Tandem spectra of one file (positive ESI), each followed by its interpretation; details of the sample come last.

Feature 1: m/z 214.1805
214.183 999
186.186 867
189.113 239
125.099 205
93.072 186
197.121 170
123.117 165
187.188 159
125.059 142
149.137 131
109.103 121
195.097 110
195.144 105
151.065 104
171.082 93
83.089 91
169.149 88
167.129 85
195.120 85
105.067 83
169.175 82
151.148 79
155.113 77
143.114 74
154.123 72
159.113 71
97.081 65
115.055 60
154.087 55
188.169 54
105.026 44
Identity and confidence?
Precursor loses CO to 186.186, C3H9NO2 to 123.117. Low-mass fragments fit 109.103 C8H13+. Candidate ion formulas, none certain: C12H24NO2+ (score 0.17, explains 31%). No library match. It comes off at 4.7 min.

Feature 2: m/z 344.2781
344.277 999 C19H38NO4+ precursor
163.077 790 C10H11O2+ (C9H27NO2 lost)
216.160 490 C11H22NO3+ (C8H16O lost)
172.167 460
198.150 219 C11H20NO2+ (C8H18O2 lost)
158.154 177 C9H20NO+ (C10H18O3 lost)
326.265 151
105.035 146 C7H5O+
156.136 131
295.229 131 C18H31O3+ (CH7NO lost)
306.208 125
293.220 122
342.267 122
99.080 120 C6H11O+
100.042 114
309.197 112
171.109 107
326.242 106
189.112 104 C9H17O4+ (C10H21N lost)
164.084 93
196.135 93
289.180 93
327.210 93
88.041 91
172.105 86
142.126 85
214.138 84
228.162 82 C12H22NO3+ (C7H16O lost)
325.207 80
155.101 76
291.196 76
216.117 74
271.211 74
295.205 74
210.148 71
327.156 70
Best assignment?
Ion formula probably C19H38NO4+. Estimated probability 0.57. It comes off at 4.1 min.

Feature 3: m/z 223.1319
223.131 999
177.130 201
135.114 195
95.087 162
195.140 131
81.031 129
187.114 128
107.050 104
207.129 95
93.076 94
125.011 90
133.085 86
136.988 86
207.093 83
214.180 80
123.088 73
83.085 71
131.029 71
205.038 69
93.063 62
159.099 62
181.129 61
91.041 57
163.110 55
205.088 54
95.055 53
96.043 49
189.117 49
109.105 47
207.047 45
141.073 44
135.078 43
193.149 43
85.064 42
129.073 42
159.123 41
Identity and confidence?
Ion formula probably C13H19O3+. It comes off at 4.3 min.

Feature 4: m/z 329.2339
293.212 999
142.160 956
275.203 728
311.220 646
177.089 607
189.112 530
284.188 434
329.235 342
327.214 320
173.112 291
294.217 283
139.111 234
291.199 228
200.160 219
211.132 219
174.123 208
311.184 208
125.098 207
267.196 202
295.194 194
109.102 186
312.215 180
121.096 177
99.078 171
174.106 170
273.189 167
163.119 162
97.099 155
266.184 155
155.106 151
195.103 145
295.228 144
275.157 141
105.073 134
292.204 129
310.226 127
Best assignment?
Ion formula probably C18H33O5+. A better scan would help confirm this. It comes off at 4.3 min.

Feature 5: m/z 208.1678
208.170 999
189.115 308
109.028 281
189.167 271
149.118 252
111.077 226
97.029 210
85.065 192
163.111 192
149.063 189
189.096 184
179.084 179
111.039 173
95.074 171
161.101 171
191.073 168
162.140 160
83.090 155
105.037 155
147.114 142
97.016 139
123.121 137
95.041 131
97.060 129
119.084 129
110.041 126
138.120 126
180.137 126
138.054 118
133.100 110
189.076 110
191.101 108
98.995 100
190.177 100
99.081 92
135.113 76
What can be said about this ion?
Ion formula probably C11H23NNaO+. This ion alone may not settle the call. It comes off at 4.7 min.

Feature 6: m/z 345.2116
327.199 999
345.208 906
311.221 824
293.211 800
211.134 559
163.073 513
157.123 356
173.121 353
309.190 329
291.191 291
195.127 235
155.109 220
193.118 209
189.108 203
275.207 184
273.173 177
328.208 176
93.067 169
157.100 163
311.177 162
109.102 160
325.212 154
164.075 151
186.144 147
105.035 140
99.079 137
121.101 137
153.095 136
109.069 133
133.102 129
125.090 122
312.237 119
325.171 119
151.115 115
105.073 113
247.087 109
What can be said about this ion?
Precursor loses 2 H2O to 309.190. Low-mass fragments fit 109.102 C8H13+. Formula: undetermined. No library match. It comes off at 4.4 min.

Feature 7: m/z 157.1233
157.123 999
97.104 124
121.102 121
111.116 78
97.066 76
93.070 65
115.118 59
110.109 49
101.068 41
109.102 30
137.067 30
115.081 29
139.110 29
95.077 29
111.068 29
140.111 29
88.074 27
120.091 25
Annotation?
Likely formula C9H16O2 ([M+H]+, ion C9H17O2+). It comes off at 4.4 min.

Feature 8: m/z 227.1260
209.118 999 C12H17O3+ (H2O lost)
227.126 430 C12H19O4+ precursor
95.087 248 C7H11+ (C5H8O4 lost)
183.100 241 C10H15O3+ (C2H4O lost)
191.110 203
137.099 194
113.024 167 C5H5O3+ (C7H14O lost)
97.065 148 C6H9O+ (C6H10O3 lost)
145.106 140
127.112 139 C8H15O+ (C4H4O3 lost)
201.114 137 C10H17O4+ (C2H2 lost)
163.110 130
181.118 124
192.115 104
165.093 103
96.089 99
209.236 95
119.082 93
81.070 92 C6H9+ (C6H10O4 lost)
125.058 92 C7H9O2+ (C5H10O2 lost)
156.105 92
201.070 84
83.047 79
208.134 78
155.114 76
139.117 74
221.012 73
145.062 68
210.122 63
191.085 62
99.040 61
189.118 60
110.104 58
173.045 58
210.099 58
91.050 57
Identity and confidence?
Ion formula probably C12H19O4+. Estimated probability 0.81. It comes off at 4.6 min.

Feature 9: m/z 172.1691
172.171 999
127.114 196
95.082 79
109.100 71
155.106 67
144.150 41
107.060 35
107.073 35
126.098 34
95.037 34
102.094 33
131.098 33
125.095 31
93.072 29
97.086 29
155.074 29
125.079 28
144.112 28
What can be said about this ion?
Ion formula probably C10H22NO+. A better scan would help confirm this. It comes off at 4.6 min.

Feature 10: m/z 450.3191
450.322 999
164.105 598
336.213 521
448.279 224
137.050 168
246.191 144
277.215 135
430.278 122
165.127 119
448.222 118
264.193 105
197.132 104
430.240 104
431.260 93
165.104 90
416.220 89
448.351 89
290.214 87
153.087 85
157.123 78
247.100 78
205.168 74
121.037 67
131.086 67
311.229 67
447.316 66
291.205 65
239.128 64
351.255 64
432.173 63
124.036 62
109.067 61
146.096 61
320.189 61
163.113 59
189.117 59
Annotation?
Ion formula probably C26H44NO5+. A better scan would help confirm this. It comes off at 4.5 min.

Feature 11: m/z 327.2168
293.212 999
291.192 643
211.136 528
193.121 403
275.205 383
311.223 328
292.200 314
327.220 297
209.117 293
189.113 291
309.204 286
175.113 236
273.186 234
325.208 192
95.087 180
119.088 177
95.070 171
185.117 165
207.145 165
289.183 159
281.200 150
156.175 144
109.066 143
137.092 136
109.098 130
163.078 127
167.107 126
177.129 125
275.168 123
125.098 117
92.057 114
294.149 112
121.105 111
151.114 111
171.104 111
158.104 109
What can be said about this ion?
Ion formula probably C18H31O5+. It comes off at 4.4 min.

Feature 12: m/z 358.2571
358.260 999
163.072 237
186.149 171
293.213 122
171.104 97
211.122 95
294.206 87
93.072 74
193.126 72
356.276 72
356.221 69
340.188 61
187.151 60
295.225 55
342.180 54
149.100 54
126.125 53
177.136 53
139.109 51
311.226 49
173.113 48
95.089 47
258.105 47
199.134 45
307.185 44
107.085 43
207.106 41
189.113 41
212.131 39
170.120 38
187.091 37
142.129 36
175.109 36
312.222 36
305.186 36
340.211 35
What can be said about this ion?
Low-mass fragments fit 93.072 C7H9+. Formula: undetermined. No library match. It comes off at 4.0 min.

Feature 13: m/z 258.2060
240.196 999 C14H26NO2+ (H2O lost)
258.206 646 C14H28NO3+ precursor
241.198 151
170.115 79
212.199 75 C13H26NO+ (CH2O2 lost)
152.108 56
Which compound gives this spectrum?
Ion formula probably C14H28NO3+. Estimated probability 0.72. It comes off at 4.1 min.

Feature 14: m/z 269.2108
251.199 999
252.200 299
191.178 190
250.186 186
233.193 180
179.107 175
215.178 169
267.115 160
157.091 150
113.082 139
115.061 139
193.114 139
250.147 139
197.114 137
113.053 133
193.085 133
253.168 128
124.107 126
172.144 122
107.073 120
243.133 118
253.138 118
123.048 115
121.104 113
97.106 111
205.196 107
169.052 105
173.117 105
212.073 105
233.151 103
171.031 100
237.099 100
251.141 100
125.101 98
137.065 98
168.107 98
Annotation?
Ion formula probably C16H29O3+. Some main peaks are unassigned, so the spectrum may be mixed. It comes off at 4.6 min.

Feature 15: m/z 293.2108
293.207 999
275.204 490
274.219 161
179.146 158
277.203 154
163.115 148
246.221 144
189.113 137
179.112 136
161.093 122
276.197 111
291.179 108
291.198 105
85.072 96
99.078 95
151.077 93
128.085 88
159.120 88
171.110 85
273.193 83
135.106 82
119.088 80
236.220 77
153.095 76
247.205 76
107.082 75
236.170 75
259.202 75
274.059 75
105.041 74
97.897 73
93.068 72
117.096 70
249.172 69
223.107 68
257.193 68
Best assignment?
Precursor loses 2 H2O to 257.193, CH2O2 to 247.205. Formula: undetermined. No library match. It comes off at 4.1 min.

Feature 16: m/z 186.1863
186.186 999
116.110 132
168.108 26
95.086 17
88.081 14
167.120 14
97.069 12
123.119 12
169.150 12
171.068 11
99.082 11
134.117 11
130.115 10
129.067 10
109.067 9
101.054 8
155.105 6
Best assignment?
The ion is C11H24NO+. A better scan would help confirm this. It comes off at 4.7 min.

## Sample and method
Organism: Homo sapiens
Instrument: maXis
Preparation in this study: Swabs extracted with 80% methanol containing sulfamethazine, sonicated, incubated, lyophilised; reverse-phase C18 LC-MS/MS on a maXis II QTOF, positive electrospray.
Extract: 80% methanol
Method: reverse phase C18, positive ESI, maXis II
Clinical group: deceased
Material: skin swab
Treatment: decomposition of donor body outdoors
Study: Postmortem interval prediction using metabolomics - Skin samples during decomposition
